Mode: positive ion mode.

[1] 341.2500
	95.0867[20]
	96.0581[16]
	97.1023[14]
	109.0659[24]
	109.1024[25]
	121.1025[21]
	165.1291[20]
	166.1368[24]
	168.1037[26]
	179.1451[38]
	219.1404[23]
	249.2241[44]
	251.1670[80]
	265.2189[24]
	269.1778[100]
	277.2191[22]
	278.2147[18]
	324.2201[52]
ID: Tentative formulas, best first: C18H33N2O4+ (score 0.47, explains 95%). Fragments with one fitting formula: 97.1023 C7H13+. It comes off at 12.6 min.

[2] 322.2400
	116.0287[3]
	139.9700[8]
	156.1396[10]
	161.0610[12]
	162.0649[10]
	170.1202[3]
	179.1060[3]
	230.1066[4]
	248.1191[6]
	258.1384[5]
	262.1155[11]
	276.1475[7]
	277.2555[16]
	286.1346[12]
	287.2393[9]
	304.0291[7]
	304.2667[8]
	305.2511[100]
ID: Composition C19H32NO3+; not identified further. A better scan would help confirm this. It comes off at 12.2 min.

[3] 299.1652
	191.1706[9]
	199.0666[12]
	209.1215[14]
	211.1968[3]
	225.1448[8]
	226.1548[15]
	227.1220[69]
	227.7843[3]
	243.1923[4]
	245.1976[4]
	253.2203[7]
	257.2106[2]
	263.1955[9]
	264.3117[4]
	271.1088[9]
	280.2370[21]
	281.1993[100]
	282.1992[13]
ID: Composition C17H24NaO3+; not identified further. Another ion of the same compound would help confirm this. Much of the strong signal is not assigned to this ion. It comes off at 12.3 min.

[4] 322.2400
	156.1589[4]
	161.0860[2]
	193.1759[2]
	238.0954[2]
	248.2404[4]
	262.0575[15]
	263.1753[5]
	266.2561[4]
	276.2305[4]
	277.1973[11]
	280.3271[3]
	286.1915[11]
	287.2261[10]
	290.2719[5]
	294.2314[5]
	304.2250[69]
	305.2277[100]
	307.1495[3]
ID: Composition C19H32NO3+; not identified further. A better scan would help confirm this. Much of the strong signal is not assigned to this ion. It comes off at 12.2 min.

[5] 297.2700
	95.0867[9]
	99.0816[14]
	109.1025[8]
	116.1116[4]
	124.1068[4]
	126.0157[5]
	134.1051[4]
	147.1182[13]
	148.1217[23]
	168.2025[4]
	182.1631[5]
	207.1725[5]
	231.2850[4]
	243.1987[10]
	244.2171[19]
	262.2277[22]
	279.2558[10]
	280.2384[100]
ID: Tentative formulas, best first: C16H33N4O+ (score 0.31, explains 49%). It comes off at 12.8 min.

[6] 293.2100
	233.1561[100] [C15H21O2+ (loss of C3H8O)]
	247.2085[23] [C17H27O+ (loss of CH2O2)]
	250.9963[6]
	269.0062[5]
	275.2035[37] [C18H27O2+ (loss of H2O)]
ID: Tentative composition C18H29O3+. A better scan would help confirm this. It comes off at 12.1 min.

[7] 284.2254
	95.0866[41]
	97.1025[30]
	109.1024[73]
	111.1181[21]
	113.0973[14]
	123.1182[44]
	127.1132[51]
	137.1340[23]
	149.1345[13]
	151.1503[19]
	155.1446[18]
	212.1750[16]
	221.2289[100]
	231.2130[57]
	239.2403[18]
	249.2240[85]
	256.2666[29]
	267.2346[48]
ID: Fragments with one fitting formula: 151.1503 C11H19+, 111.1181 C8H15+, 97.1025 C7H13+. It comes off at 13.2 min.

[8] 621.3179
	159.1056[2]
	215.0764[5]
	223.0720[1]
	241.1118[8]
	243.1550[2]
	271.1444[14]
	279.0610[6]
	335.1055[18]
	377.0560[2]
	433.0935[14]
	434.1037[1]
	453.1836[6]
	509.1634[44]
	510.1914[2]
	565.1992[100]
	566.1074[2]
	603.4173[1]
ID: Composition C33H51O7P2+; not identified further. A better scan would help confirm this. Much of the strong signal is not assigned to this ion. It comes off at 12.7 min.

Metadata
Organism: Mus musculus
Instrument: LTQ Orbitrap Velos
Preparation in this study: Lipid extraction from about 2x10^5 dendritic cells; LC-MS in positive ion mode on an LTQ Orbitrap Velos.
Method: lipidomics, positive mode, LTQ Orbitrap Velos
Treatment: West Nile virus wild type (WNV-NY)
Time: 12 h
Material: dendritic cells
Title: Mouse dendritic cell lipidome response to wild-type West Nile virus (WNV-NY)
Tags: omics, proteomics, West Nile virus
